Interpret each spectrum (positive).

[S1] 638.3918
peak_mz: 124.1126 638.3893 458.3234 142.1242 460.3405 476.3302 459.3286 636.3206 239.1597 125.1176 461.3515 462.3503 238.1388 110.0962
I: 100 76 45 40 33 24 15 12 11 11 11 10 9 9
Low-mass fragments fit 142.1242 C8H16NO+, 124.1126 C8H14N+. Formula: undetermined. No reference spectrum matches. Retention 2.7 min.

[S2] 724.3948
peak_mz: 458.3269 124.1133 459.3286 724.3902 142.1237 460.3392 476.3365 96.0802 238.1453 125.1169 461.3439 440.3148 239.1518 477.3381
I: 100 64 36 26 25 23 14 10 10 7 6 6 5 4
annotation: - [C8H14N+] - [C37H58NO13+ (precursor)] [C8H16NO+] - - [C6H10N+] [C13H20NO3+] - - - [C10H23O6+] -
Best ion formula, uncertain: C37H58NO13+. Confidence 0.58. Retention 2.7 min.

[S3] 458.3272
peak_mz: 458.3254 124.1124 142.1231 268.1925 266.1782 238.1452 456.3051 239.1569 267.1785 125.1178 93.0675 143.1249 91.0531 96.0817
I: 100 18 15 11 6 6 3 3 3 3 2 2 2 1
Low-mass fragments fit 124.1124 C8H14N+, 96.0817 C6H10N+. Formula: undetermined. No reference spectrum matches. Retention 2.8 min.

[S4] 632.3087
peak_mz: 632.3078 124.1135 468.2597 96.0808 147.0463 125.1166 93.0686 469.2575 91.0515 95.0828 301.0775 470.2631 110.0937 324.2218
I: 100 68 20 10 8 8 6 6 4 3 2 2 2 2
Low-mass fragments fit 124.1135 C8H14N+, 96.0808 C6H10N+. Formula: undetermined. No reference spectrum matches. Retention 2.9 min.

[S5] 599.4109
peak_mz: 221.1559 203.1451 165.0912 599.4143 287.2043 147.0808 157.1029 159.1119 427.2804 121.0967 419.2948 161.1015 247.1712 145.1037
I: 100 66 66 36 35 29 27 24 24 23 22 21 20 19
annotation: [C14H21O2+] [C14H19O+] [C10H13O2+] [C40H55O4+ (precursor)] [C19H27O2+] [C10H11O+] [C12H13+] - - - [C29H39O2+] - [C16H23O2+] -
Best ion formula, uncertain: C40H55O4+. Likely class: Prenol lipids. Confidence 0.76. Retention 5.4 min.

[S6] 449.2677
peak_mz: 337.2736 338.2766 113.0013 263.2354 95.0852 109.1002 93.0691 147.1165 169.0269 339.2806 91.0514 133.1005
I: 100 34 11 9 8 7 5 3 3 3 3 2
annotation: [C21H37O3+] - [CH6O4P+] - [C7H11+] - - - - - - -
Tentatively CCCCCC=CCC=CCCCCCCCC(=O)OCC(O)COP(=O)(O)OC or a related isomer (C22H41O7P, [M+H]+). Likely class: Glycerophospholipids. Confidence 0.59. Retention 5.6 min.
Structure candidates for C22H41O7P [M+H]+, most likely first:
- CCCCCC=CCC=CCCCCCCCC(=O)OCC(O)COP(=O)(O)OC (0.59)
- CCCCCC=CCC=CCCCCCCCC(=O)OC(CO)COP(=O)(O)OC (in silico) (0.04)
- other (0.37)

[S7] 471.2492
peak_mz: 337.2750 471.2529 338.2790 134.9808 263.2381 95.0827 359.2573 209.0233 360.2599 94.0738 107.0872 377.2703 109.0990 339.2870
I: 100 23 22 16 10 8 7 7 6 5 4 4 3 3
annotation: - [C22H41NaO7P+ (precursor)] - - - - [C21H36NaO3+] - - - [C8H11+] - - -
Ion C22H41NaO7P+, likely [M+Na]+ of C22H41O7P; structure open. Likely class: Glycerophospholipids. Confidence 0.89. Retention 5.6 min.
Structure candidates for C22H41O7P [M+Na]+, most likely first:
- CCCCCC=CCC=CCCCCCCCC(=O)OCC(O)COP(=O)(O)OC (0.48)
- CCCCCC=CCC=CCCCCCCCC(=O)OC(CO)COP(=O)(O)OC (in silico) (0.06)
- other (0.46)

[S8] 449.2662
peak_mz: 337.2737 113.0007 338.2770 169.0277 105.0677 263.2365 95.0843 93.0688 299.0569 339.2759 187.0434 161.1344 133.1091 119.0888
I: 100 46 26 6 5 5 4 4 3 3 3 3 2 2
annotation: [C21H37O3+] [CH6O4P+] - [C4H10O5P+] - - - - - - - - - -
Tentatively CCCCCC=CCC=CCCCCCCCC(=O)OCC(O)COP(=O)(O)OC or a related isomer (C22H41O7P, [M+H]+). Likely class: Glycerophospholipids. Confidence 0.58. Retention 5.6 min.
Structure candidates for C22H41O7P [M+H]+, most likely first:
- CCCCCC=CCC=CCCCCCCCC(=O)OCC(O)COP(=O)(O)OC (0.58)
- CCCCCC=CCC=CCCCCCCCC(=O)OC(CO)COP(=O)(O)OC (in silico) (0.04)
- other (0.38)

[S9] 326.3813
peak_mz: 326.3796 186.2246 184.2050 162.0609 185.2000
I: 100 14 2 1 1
Best ion formula, uncertain: C22H48N+. A better scan would help confirm this. Retention 5.9 min.

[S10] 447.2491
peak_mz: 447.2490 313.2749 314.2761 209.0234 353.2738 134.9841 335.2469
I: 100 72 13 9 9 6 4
annotation: [C20H41NaO7P+ (precursor)] [C19H37O3+] - - - [C3H4O4P+] -
Tentatively CCCCCCCCCCCCCCCC(=O)OCC(O)COP(=O)(O)OC or a related isomer (C20H41O7P, [M+Na]+). Likely class: Glycerophospholipids. Confidence 0.64. Retention 6.0 min.
Structure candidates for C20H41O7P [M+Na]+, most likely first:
- CCCCCCCCCCCCCCCC(=O)OCC(O)COP(=O)(O)OC (0.64)
- other (0.36)

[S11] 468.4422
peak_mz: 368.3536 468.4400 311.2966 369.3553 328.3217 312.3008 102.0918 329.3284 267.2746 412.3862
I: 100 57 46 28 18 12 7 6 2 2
Candidate ion formulas, none certain: C29H58NO3+, score 0.87. The first would be C29H57NO3 as [M+H]+. If C29H58NO3+: peaks explained: 368.3536 C23H46NO2+, 328.3217 C20H42NO2+, 311.2966 C20H39O2+, 102.0918 C5H12NO+. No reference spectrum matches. Retention 6.5 min.

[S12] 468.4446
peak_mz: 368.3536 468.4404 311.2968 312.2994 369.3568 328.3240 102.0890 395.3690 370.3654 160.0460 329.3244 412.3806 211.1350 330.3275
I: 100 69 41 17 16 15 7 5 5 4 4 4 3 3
annotation: [C23H46NO2+] [C29H58NO3+ (precursor)] [C20H39O2+] - - [C20H42NO2+] - - - - - - - -
[M+H]+ of C29H57NO3; probably CCCCCCCCCCCCCCCCCC(=O)OCCN1C(C)(C)CC(O)CC1(C)C or a near isomer. Likely class: Fatty Acyls. A better scan would help confirm this. Confidence 0.71. Retention 6.6 min.
Structure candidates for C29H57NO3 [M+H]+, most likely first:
- CCCCCCCCCCCCCCCCCC(=O)OCCN1C(C)(C)CC(O)CC1(C)C (0.71)
- other (0.29)

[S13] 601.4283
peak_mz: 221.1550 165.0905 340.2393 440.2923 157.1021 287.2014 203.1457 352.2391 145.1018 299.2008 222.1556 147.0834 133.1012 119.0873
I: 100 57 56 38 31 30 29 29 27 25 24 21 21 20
annotation: [C14H21O2+] - [C23H32O2+•] [C28H40O4+•] [C12H13+] [C19H27O2+] [C14H19O+] - [C11H13+] [C20H27O2+] - - [C10H13+] [C9H11+]
Best ion formula, uncertain: C40H57O4+. Confidence 0.79. Retention 7.3 min.

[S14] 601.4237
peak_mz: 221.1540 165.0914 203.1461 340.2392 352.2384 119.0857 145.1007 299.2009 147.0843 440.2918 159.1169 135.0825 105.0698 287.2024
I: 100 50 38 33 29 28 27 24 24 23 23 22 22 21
annotation: [C14H21O2+] [C10H13O2+] - - - [C9H11+] - [C20H27O2+] - [C28H40O4+•] [C12H15+] [C9H11O+] [C8H9+] [C19H27O2+]
Best ion formula, uncertain: C40H57O4+. Confidence 0.79. Retention 7.4 min.

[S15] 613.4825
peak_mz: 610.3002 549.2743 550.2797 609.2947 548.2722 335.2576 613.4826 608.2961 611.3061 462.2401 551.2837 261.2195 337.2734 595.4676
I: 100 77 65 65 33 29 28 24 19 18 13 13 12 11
Best ion formula, uncertain: C39H65O5+. Much of the strong signal is not assigned to this ion. Retention 7.8 min.

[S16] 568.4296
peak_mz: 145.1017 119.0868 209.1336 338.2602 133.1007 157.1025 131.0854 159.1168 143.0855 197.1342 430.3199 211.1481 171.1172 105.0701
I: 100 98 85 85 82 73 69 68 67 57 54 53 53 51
Low-mass fragments fit 157.1025 C12H13+, 145.1017 C11H13+, 119.0868 C9H11+, 105.0701 C8H9+. Formula: undetermined. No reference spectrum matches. Retention 7.9 min.

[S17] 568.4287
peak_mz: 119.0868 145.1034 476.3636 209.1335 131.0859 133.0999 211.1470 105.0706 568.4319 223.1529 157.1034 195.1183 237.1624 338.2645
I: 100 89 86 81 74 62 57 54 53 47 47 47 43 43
Low-mass fragments fit 131.0859 C10H11+, 119.0868 C9H11+, 105.0706 C8H9+. Formula: undetermined. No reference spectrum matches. Retention 7.9 min.

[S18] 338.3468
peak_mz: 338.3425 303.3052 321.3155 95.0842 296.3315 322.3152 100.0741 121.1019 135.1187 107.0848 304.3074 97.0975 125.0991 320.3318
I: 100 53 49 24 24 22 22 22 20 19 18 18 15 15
Low-mass fragments fit 135.1187 C10H15+, 121.1019 C9H13+. Formula: undetermined. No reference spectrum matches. Retention 8.0 min.

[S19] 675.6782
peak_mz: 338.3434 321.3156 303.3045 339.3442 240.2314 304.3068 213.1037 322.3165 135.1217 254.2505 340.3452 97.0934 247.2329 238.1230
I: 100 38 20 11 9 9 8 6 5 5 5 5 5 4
annotation: [C22H44NO+] [C22H41O+] - - - - - - - [C16H32NO+] - - - -
Ion formula C44H87N2O2+; adduct and structure open. A better scan would help confirm this. Confidence 0.95. Retention 8.0 min.

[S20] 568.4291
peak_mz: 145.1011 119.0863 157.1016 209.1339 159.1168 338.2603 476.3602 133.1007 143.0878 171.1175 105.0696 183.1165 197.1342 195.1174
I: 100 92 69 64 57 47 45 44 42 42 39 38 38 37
Low-mass fragments fit 171.1175 C13H15+, 157.1016 C12H13+, 119.0863 C9H11+. Formula: undetermined. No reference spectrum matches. Retention 8.1 min.

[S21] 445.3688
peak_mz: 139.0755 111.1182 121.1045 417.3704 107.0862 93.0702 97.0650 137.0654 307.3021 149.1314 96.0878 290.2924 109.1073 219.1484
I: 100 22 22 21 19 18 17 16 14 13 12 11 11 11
annotation: [C8H11O2+] [C8H15+] - - [C8H11+] [C7H9+] [C6H9O+] - [C21H39O+] - - - - -
Best ion formula, uncertain: C29H49O3+. This spectrum alone may not be enough to confirm it. Confidence 0.66. Retention 8.4 min.

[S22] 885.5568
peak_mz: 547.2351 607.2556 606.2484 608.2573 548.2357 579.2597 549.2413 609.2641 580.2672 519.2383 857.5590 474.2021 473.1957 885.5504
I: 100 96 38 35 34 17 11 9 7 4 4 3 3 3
annotation: [C33H31N4O4+] [C35H35N4O6+] [C35H34N4O6+•] - - [C34H35N4O5+] - - - - - - - [C55H73N4O6+ (precursor)]
Ion C55H73N4O6+, likely [M+H]+ of C55H72N4O6; structure open. Likely class: Tetrapyrroles and derivatives. Confidence 0.90. Retention 10.9 min.
Structure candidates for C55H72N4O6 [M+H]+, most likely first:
- C=CC1=C(C)C2=NC1=CC1=NC(=C(CC)C1=CO)C=c1[nH]c3c(c1C)C(=O)C(C(=O)OC)C=3C1=NC(=C2)C(C)C1CCC(=O)OCC=C(C)CCCC(C)CCCC(C)CCCC(C)C (0.30)
- C=CC1=C(C)C2=NC1=CC1=NC(=CC3=NC4=C(C5=NC(=C2)C(C)C5CCC(=O)OCC=C(C)CCCC(C)CCCC(C)CCCC(C)C)C(O)(C(=O)OC)C(=O)C4=C3C)C(CC)=C1C (0.07)
- C=CC1=C2C=C3N=C(C=c4[nH]c5c(c4C)C(=O)C(C(=O)OC)C=5C4=NC(=CC(=N2)C1=CO)C(C)C4CCC(=O)OCC=C(C)CCCC(C)CCCC(C)CCCC(C)C)C(CC)=C3C (0.04)
- other (0.59)

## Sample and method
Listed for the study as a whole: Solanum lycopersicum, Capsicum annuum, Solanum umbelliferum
Acquired on: micrOTOF-Q II
Study design: Untargeted LC-MS/MS metabolomics of dissected aerial tissues of nightshade plants (tomato, pepper, bluewitch nightshade) to map metabolite distribution across plant parts for 3D ion maps. Tissue types such as leaf, stem, flower and fruit are compared.
Extract: ethyl acetate:methanol:water 2:2:1
Material: stem
Dataset: 3D Nightshades MTQ
Keywords: Plant, Metabolomics, Untargeted Metabolomics, GNPS, Nightshade
